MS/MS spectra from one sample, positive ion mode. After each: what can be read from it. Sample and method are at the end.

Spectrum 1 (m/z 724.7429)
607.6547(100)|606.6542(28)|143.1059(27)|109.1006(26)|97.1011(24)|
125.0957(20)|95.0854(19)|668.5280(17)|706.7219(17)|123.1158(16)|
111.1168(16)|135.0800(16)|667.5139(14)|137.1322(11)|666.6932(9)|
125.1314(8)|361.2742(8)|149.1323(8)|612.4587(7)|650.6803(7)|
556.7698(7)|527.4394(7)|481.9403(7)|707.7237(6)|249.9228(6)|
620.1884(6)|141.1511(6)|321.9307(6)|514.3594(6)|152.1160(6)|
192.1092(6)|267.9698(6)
Low-mass fragments fit 149.1323 C11H17+, 137.1322 C10H17+, 125.1314 C9H17+, 111.1168 C8H15+, 109.1006 C8H13+, 97.1011 C7H13+, 95.0854 C7H11+. RT = 4188 s

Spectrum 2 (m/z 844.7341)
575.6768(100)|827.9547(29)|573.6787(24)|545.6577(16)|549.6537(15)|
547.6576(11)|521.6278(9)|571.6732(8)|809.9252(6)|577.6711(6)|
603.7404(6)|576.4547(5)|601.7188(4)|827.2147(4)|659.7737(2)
Composition C53H98NO6+; not identified further. A better scan would help confirm this. RT = 4189 s

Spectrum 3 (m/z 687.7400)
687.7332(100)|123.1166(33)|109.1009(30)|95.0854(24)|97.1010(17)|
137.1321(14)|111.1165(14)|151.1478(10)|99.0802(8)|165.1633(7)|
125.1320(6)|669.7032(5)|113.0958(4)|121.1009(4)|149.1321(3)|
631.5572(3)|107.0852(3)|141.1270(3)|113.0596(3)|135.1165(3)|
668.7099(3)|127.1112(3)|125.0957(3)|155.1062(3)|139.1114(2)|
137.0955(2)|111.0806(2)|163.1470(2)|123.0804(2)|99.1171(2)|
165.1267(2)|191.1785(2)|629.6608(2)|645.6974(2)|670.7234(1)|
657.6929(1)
Ranked ion formulas (unconfirmed): C48H95O+ (87% of fragment height). Low-mass fragments fit 165.1633 C12H21+, 151.1478 C11H19+, 149.1321 C11H17+, 137.1321 C10H17+, 135.1165 C10H15+, 125.1320 C9H17+, 123.1166 C9H15+, 121.1009 C9H13+, 111.1165 C8H15+, 109.1009 C8H13+, 107.0852 C8H11+, 99.1171 C7H15+, 97.1010 C7H13+, 95.0854 C7H11+. RT = 4188 s

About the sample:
Sample origin: Homo sapiens
Mass spectrometer: LTQ Orbitrap Velos
Preparation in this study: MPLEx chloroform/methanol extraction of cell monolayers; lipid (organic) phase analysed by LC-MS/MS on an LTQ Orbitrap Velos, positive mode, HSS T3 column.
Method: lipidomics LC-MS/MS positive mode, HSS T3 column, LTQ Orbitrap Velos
Time: 24 h
Material: primary human airway epithelial cells
Treatment: icMERS-CoV infection
Project: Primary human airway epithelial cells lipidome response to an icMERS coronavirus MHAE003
